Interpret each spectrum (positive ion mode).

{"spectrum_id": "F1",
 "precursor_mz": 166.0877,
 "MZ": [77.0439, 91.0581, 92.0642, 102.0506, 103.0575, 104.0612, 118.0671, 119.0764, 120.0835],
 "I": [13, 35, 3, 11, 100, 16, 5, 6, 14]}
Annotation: Best ion formula, uncertain: C9H12NO2+. Some main peaks are unassigned, so the spectrum may be mixed. Observed at 62 s.

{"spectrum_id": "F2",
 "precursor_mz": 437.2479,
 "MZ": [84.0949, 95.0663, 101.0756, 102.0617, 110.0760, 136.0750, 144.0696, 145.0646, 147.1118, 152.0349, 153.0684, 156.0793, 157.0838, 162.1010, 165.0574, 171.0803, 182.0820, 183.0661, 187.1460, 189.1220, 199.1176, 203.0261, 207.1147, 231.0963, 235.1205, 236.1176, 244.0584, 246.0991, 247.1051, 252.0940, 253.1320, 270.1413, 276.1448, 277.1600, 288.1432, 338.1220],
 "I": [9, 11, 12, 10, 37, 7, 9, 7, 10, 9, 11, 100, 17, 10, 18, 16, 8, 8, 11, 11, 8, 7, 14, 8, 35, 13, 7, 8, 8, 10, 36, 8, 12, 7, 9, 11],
 "ion": ["", "", "", "", "", "C8H10NO+", "", "C10H9O+", "", "C7H6NO3+", "", "", "", "", "C12H7N+•", "C12H11O+", "C9H12NO3+", "", "", "", "", "", "C11H15N2O2+", "", "", "C15H14N3+", "", "C11H12N5O2+", "C8H15N4O5+", "", "C13H19NO4+•", "", "C13H18N5O2+", "", "", ""]}
Annotation: Likely formula C20H32N6O5 ([M+H]+, ion C20H33N6O5+). Likely class: Polypeptides. A better scan would help confirm this. (p = 0.90). Observed at 133 s.
Candidates for C20H32N6O5 [M+H]+, with the chance of each: CCC(C)C(NC(=O)C(C)N)C(=O)N1CCCC1C(=O)NC(Cc1cnc[nH]1)C(=O)O (in silico) (9%); CC(C)CC(NC(=O)C(C)N)C(=O)N1CCCC1C(=O)NC(Cc1cnc[nH]1)C(=O)O (in silico) (6%); something else (85%)

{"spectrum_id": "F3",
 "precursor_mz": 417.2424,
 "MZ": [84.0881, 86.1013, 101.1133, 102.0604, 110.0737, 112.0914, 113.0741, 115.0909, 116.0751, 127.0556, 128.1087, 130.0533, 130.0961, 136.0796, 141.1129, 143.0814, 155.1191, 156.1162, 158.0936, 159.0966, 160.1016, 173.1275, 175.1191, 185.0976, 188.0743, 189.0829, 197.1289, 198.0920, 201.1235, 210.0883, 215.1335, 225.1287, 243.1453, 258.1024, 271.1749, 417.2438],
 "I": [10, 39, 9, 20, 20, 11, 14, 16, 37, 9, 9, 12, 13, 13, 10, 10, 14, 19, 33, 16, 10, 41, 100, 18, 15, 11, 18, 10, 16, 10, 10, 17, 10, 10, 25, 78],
 "ion": ["", "", "", "", "", "", "", "", "", "C10H7+", "", "C8H6N2+•", "", "", "C6H13N4+", "C6H11N2O2+", "C8H15N2O+", "", "C6H12N3O2+", "", "", "", "C6H15N4O2+", "C13H13O+", "", "", "C10H17N2O2+", "C13H12NO+", "C9H17N2O3+", "C9H12N3O3+", "", "", "C10H19N4O3+", "", "", "C17H33N6O6+ precursor"]}
Annotation: Best ion formula, uncertain: C17H33N6O6+. (p = 0.58). Observed at 143 s.
Candidates for C17H32N6O6 [M+H]+, with the chance of each: CC(C)CC(NC(=O)CCC(N)C(=O)O)C(=O)NC(CCCN=C(N)N)C(=O)O (32%); glutamylleucylarginine, CC(C)CC(NC(=O)C(N)CCC(=O)O)C(=O)NC(CCCN=C(N)N)C(=O)O (6%); glutamylisoleucylarginine, CCC(C)C(NC(=O)C(N)CCC(=O)O)C(=O)NC(CCCN=C(N)N)C(=O)O (4%); something else (58%)

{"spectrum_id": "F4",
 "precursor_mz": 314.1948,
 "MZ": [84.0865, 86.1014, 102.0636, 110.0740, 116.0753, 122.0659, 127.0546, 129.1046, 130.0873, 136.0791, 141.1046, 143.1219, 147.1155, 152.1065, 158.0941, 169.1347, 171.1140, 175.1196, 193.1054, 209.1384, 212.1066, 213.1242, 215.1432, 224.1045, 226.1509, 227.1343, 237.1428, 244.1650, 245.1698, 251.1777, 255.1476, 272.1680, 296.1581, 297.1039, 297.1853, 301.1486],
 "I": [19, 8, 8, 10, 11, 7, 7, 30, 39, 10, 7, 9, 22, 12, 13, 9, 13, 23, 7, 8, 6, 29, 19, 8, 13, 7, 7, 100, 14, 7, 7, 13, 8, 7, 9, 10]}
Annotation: Small ions: 169.1347 C9H17N2O+, 130.0873 C6H12NO2+, 127.0546 C10H7+. Observed at 146 s.

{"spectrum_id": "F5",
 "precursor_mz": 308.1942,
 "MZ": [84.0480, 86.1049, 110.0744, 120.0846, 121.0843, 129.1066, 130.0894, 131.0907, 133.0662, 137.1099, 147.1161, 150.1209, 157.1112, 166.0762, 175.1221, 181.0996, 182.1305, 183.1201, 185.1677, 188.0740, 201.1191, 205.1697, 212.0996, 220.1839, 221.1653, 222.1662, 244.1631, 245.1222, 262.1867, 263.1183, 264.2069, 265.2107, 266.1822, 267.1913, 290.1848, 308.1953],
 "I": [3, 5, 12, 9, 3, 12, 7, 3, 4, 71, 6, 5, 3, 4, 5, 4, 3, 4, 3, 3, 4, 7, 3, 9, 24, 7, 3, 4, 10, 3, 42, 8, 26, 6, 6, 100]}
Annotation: Best ion formula, uncertain: C16H26N3O3+. A better scan would help confirm this. Observed at 149 s.

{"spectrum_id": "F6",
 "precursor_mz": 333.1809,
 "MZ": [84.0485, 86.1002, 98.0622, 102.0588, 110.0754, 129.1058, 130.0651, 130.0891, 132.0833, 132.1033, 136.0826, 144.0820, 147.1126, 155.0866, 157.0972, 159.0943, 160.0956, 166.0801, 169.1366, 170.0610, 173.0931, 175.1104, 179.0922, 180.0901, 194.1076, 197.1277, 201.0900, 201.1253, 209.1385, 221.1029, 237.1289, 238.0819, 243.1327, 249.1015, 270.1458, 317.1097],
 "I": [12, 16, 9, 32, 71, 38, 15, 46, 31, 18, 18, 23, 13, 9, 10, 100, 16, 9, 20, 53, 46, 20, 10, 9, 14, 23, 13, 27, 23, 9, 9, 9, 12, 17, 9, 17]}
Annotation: Small ions: 155.0866 C12H11+, 147.1126 C6H15N2O2+, 144.0820 C10H10N+, 132.1033 C6H14NO2+, 130.0651 C9H8N+. Often a marker: 130.0651 (indole methylene); isomers are possible. Observed at 152 s.

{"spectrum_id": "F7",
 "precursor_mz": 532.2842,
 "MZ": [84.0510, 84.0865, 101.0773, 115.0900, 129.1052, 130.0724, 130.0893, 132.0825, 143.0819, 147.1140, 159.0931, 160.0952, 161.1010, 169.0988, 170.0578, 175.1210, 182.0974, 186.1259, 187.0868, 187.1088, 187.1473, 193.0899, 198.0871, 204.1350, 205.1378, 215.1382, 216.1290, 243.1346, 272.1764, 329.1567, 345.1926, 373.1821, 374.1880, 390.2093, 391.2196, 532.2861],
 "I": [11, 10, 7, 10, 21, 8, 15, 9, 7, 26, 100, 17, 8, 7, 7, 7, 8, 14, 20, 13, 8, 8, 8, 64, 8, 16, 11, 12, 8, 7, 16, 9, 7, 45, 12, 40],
 "ion": ["", "", "", "", "", "", "", "", "C6H11N2O2+", "C6H15N2O2+", "C10H11N2+", "", "", "", "", "", "C13H12N+", "", "C11H11N2O+", "C8H15N2O3+", "C14H19+", "", "C8H12N3O3+", "C8H18N3O3+", "", "", "", "", "C16H22N3O+", "C12H21N6O5+", "C18H25N4O3+", "C14H25N6O6+", "C23H24N3O2+", "C14H28N7O6+", "", "C25H38N7O6+ precursor"]}
Annotation: Tentatively CC(N)C(=O)NC(C)C(=O)NC(Cc1c[nH]c2ccccc12)C(=O)NCC(=O)NC(CCCCN)C(=O)O or a related isomer (C25H37N7O6, [M+H]+). Likely class: Polypeptides. (p = 0.66). Observed at 153 s.
Candidates for C25H37N7O6 [M+H]+, with the chance of each: CC(N)C(=O)NC(C)C(=O)NC(Cc1c[nH]c2ccccc12)C(=O)NCC(=O)NC(CCCCN)C(=O)O (66%); something else (34%)

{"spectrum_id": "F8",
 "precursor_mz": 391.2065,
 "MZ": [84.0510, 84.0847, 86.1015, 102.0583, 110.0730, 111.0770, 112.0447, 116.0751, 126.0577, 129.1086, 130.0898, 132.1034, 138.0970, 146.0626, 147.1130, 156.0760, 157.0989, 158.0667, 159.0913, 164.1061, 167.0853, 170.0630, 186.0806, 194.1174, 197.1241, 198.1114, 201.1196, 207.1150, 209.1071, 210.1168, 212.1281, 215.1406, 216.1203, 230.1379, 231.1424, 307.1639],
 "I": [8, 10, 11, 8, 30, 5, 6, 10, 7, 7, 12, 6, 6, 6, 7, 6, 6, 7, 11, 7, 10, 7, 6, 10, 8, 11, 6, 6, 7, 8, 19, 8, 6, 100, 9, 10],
 "ion": ["", "", "", "", "", "", "", "", "", "", "", "", "", "", "C6H15N2O2+", "", "", "", "C10H11N2+", "C10H14NO+", "C13H11+", "", "", "C11H16NO2+", "", "C10H16NO3+", "", "", "C14H13N2+", "", "C11H18NO3+", "C10H19N2O3+", "", "C11H20NO4+", "", "C16H23N2O4+"]}
Annotation: Likely formula C17H30N2O8 ([M+H]+, ion C17H31N2O8+). Likely class: Carboxylic acids and derivatives. A better scan would help confirm this. (p = 0.86). Observed at 153 s.
Candidates for C17H30N2O8 [M+H]+, with the chance of each: CC(C)CC(NCC(=O)C(O)C(O)C(O)CO)C(=O)N1CCCC1C(=O)O (in silico) (14%); something else (86%)

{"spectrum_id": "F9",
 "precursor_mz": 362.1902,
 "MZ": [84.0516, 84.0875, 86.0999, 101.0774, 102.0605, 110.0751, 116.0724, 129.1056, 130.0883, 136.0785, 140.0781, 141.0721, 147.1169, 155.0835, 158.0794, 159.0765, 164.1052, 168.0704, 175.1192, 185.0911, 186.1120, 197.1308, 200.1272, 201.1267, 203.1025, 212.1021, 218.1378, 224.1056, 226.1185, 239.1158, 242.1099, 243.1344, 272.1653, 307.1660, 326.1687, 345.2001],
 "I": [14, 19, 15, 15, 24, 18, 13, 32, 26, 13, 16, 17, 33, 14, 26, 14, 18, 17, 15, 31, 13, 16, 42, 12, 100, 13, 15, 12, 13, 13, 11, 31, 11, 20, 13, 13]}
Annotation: Composition C15H28N3O7+; not identified further. A better scan would help confirm this. Observed at 156 s.

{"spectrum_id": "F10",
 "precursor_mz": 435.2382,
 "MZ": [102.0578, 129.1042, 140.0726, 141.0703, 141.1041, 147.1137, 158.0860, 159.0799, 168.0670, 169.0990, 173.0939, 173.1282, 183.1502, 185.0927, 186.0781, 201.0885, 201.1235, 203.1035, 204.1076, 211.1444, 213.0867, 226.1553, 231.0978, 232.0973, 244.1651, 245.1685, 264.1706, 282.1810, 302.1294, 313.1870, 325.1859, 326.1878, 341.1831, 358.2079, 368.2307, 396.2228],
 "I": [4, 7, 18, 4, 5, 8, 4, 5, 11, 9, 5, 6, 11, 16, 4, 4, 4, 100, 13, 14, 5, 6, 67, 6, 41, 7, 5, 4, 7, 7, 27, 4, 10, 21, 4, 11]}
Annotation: Likely magnesium adduct ion: MgC15H38N3O8Na+. (p = 0.59). Observed at 164 s.

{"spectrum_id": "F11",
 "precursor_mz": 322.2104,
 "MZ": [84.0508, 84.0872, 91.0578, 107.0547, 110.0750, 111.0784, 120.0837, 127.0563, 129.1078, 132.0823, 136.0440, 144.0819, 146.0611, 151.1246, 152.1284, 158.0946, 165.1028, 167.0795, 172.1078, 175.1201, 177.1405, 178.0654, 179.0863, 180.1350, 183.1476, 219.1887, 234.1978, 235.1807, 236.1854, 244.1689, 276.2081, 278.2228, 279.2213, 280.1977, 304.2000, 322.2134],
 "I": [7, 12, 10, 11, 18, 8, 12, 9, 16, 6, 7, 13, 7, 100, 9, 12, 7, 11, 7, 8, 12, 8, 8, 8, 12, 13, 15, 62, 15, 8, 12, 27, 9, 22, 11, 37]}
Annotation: Mass differences fit CO2 to 278.2228, CH2O2 to 276.2081. Observed at 170 s.

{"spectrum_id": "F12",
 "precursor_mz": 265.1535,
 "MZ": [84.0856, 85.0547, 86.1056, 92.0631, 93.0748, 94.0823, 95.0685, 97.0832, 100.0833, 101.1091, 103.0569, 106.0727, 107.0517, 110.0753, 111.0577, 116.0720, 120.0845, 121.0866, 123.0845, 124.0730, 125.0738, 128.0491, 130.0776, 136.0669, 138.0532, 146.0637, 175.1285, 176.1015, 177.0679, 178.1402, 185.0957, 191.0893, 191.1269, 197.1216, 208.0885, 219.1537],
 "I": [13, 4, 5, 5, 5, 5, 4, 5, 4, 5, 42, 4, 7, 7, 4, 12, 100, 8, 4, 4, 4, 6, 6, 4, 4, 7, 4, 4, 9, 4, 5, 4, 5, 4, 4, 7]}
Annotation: Likely formula C14H20N2O3 ([M+H]+, ion C14H21N2O3+). Some main peaks are unassigned, so the spectrum may be mixed. Observed at 174 s.

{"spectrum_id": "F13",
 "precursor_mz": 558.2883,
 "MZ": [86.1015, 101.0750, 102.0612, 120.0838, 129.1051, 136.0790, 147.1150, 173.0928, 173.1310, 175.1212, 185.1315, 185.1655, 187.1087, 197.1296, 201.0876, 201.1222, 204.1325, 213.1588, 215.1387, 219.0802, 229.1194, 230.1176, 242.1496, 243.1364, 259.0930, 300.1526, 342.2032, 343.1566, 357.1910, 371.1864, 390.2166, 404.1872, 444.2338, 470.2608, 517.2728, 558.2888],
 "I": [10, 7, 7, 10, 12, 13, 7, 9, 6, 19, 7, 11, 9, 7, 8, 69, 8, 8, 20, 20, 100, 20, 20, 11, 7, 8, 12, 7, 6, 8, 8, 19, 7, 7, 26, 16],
 "ion": ["", "", "", "", "", "", "", "", "", "C9H16N2Na+", "", "C10H21N2O+", "", "", "", "C7H18N2NaO3+", "", "", "C10H19N2O3+", "C16H11O+", "", "C14H16NO2+", "", "C14H20NaO2+", "", "", "", "", "", "", "", "", "C23H35NNaO6+", "", "", "C26H41N5NaO7+ precursor"]}
Annotation: Best ion formula, uncertain: C26H41N5NaO7+. The call may need more than this one scan. (p = 0.61). Observed at 194 s.

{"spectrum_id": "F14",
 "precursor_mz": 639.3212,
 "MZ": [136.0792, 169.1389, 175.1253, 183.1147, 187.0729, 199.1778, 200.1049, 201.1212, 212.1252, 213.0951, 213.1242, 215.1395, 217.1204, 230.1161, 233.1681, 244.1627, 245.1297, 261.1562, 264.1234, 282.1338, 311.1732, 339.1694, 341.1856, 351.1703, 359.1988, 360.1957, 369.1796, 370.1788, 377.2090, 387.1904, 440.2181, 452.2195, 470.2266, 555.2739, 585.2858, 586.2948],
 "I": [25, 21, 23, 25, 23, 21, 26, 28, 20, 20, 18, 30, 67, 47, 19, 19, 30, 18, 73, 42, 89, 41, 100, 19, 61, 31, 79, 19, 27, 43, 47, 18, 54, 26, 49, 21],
 "ion": ["", "", "", "", "C7H11N2O4+", "", "", "", "C6H18N3O5+", "", "C10H17N2O3+", "C10H19N2O3+", "C12H15N3O+•", "", "", "", "C14H17N2O2+", "C10H21N4O4+", "C14H18NO4+", "C14H20NO5+", "", "C20H23N2O3+", "C20H25N2O3+", "C21H23N2O3+", "C20H27N2O4+", "C12H30N3O9+", "", "C20H24N3O4+", "C20H29N2O5+", "", "", "C27H32O6+•", "C22H34N2O9+•", "", "C27H43N3O11+•", "C27H44N3O11+"]}
Annotation: Likely formula C30H46N4O11 ([M+H]+, ion C30H47N4O11+). (p = 0.88). Observed at 200 s.
Candidates for C30H46N4O11 [M+H]+, with the chance of each: CC(C)CC(NC(=O)C(Cc1ccccc1)NCC(=O)C(O)C(O)C(O)CO)C(=O)NC(C(=O)N1CCCC1C(=O)O)C(C)O (in silico) (15%); something else (85%)

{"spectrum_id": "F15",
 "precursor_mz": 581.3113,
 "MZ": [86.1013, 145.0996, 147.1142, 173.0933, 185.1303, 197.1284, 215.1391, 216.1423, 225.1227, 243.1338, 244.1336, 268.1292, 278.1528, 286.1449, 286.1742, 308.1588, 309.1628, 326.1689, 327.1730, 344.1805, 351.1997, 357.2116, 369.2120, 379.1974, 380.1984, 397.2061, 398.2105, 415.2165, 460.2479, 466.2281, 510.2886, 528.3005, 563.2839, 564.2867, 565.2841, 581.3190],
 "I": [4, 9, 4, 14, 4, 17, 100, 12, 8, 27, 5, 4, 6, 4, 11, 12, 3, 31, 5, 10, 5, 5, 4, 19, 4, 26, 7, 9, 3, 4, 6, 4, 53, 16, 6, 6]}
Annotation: Tentative formulas, best first: C32H45N4O4S+ 0.10. Observed at 203 s.

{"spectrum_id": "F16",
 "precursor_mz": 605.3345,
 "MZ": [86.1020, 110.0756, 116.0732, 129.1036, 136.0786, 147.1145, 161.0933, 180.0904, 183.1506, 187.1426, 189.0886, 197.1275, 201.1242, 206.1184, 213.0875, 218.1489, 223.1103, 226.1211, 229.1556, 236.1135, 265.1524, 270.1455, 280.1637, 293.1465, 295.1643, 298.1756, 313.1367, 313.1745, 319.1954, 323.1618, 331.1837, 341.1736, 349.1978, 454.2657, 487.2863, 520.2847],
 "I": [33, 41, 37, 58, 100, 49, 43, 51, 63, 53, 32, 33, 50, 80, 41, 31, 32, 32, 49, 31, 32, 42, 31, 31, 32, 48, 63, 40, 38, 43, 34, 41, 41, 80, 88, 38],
 "ion": ["", "", "", "C6H13N2O+", "", "", "C6H13N2O3+", "C9H12N2O2+•", "C10H19N2O+", "", "C7H13N2O4+", "C10H17N2O2+", "C9H17N2O3+", "C12H16NO2+", "C9H13N2O4+", "C9H20N3O3+", "C14H13N3+•", "", "C11H21N2O3+", "C9H18NO6+", "", "C12H20N3O4+", "", "C10H21N4O6+", "C15H23N2O4+", "C14H24N3O4+", "C9H21N4O8+", "", "C22H25NO+•", "C16H23N2O5+", "C10H27N4O8+", "C16H25N2O6+", "C15H29N2O7+", "C20H40NO10+", "C20H43N2O11+", "C23H42N3O10+"]}
Annotation: Likely formula C27H48N4O11 ([M+H]+, ion C27H49N4O11+). A better scan would help confirm this. (p = 0.80). Observed at 204 s.

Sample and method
Organism or sample type: Mus musculus
Instrument: maXis 4G
Study design: Mice were gavaged with vehicle or bile acids (glycocholic, taurocholic, a mix of novel phenylalanocholic, leucocholic and tyrosocholic acids, and PLT). Feces, blood and gut and liver tissues were sampled to follow bile acid metabolism and distribution.
Preparation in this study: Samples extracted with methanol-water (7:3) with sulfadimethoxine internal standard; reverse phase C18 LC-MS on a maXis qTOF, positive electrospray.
Extract: methanol-water (7:3)
Material: caecum
Treatment: taurocholic acid gavage
Title: Bile acids gavage experiment
